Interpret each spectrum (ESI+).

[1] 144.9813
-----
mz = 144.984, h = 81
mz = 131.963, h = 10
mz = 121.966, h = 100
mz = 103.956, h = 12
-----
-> Likely inorganic or metal-containing ion. It comes off at 7.1 min.

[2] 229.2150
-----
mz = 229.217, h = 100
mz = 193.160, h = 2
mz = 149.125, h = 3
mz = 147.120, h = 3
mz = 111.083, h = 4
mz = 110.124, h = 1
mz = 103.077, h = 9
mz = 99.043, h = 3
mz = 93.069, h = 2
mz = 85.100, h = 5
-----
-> Ion formula C14H29O2+; adduct and structure open. This scan alone may not settle the call. It comes off at 7.0 min.

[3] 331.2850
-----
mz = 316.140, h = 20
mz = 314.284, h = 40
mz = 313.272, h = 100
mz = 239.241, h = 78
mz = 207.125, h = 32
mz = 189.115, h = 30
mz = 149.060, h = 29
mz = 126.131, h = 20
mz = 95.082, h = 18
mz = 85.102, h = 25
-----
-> Likely formula C19H38O4 ([M+H]+, ion C19H39O4+). It comes off at 7.3 min.

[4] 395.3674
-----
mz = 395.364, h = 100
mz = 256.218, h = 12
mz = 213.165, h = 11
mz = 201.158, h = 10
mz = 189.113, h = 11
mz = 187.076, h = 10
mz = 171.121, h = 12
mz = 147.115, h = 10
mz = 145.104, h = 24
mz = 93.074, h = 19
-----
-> Best ion formula, uncertain: C29H47+. This scan alone may not settle the call. It comes off at 7.0 min.

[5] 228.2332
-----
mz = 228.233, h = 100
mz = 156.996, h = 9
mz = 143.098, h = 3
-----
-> Best ion formula, uncertain: C14H30NO+. This scan alone may not settle the call. It comes off at 7.3 min.

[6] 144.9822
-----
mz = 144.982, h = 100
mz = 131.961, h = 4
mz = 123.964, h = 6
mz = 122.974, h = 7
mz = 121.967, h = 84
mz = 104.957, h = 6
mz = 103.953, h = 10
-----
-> Likely inorganic or metal-containing ion. It comes off at 7.2 min.

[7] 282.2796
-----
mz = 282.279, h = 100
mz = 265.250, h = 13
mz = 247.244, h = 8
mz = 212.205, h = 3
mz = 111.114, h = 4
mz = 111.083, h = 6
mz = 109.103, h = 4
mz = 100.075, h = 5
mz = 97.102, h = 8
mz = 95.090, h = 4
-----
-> Ion formula C18H36NO+; adduct and structure open. It comes off at 7.2 min.

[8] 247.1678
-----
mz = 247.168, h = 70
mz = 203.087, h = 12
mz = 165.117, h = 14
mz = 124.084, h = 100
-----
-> Best ion formula, uncertain: C12H19N6+. This scan alone may not settle the call. Some main peaks are unassigned, so the spectrum may be mixed. It comes off at 7.3 min.

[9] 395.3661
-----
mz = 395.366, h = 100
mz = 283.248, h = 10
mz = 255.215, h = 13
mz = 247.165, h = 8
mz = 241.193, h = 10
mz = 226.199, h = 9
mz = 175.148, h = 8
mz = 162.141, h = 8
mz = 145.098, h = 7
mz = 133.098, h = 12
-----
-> Best ion formula, uncertain: C29H47+. This scan alone may not settle the call. It comes off at 7.2 min.

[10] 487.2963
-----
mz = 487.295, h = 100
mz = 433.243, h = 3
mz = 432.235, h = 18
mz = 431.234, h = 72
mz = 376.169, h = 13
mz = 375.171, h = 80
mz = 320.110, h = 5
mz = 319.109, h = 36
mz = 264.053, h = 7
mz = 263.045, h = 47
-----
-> Tentatively CC(C)(C)c1cc2c(c(C(C)(C)C)c1)OP(=O)(O)Oc1c(cc(C(C)(C)C)cc1C(C)(C)C)C2 (C29H43O4P, [M+H]+). Class: Organic phosphoric acids and derivatives. It comes off at 7.0 min.
Assigned peaks: m/z 263.045 C13H12O4P+ | m/z 319.109 C17H20O4P+ | m/z 375.171 C21H28O4P+ | m/z 431.234 C25H36O4P+ (loss of C4H8) | m/z 487.295 C29H44O4P+ (precursor)
Chance of each structure for C29H43O4P [M+H]+: CC(C)(C)c1cc2c(c(C(C)(C)C)c1)OP(=O)(O)Oc1c(cc(C(C)(C)C)cc1C(C)(C)C)C2 (51%) | CC(C)(C)c1ccc2c(C(C)(C)C)c1Cc1c(C(C)(C)C)ccc(c1C(C)(C)C)OP(=O)(O)O2 (4%) | COP1(=O)Oc2c(cc(C(C)(C)C)cc2C(C)(C)C)-c2cc(C(C)(C)C)cc(C(C)(C)C)c2O1 (4%) | CC(C)(C)c1cc2c(c(C(C)(C)C)c1)Cc1c(cc(C(C)(C)C)cc1C(C)(C)C)OP(=O)(O)O2 (4%) | not listed (37%)

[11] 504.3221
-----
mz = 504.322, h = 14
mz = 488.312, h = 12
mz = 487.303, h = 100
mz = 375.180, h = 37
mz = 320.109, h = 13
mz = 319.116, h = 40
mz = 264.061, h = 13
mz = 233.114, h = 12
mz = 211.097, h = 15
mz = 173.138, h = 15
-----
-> Best ion formula, uncertain: C29H47NO4P+. This ion alone may not settle the call. It comes off at 7.0 min.

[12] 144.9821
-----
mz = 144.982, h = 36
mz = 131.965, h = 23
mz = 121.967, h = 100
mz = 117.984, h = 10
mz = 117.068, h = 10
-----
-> Likely inorganic or metal-containing ion. It comes off at 7.1 min.

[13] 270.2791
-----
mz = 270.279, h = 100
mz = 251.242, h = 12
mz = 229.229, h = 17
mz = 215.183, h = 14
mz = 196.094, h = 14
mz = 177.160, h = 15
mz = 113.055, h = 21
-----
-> Ion formula C17H36NO+; adduct and structure open. This scan alone may not settle the call. It comes off at 7.4 min.

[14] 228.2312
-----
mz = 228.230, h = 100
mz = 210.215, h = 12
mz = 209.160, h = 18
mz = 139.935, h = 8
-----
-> Best ion formula, uncertain: C14H30NO+. This scan alone may not settle the call. It comes off at 7.3 min.

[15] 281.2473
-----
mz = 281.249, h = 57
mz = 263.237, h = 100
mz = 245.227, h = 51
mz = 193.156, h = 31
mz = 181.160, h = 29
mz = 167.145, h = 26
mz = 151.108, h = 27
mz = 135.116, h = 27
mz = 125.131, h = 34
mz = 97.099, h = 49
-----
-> Ion formula C18H33O2+; adduct and structure open. This scan alone may not settle the call. Some main peaks are unassigned, so the spectrum may be mixed. It comes off at 7.4 min.

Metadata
Instrument: maXis
Run type: blank
Study: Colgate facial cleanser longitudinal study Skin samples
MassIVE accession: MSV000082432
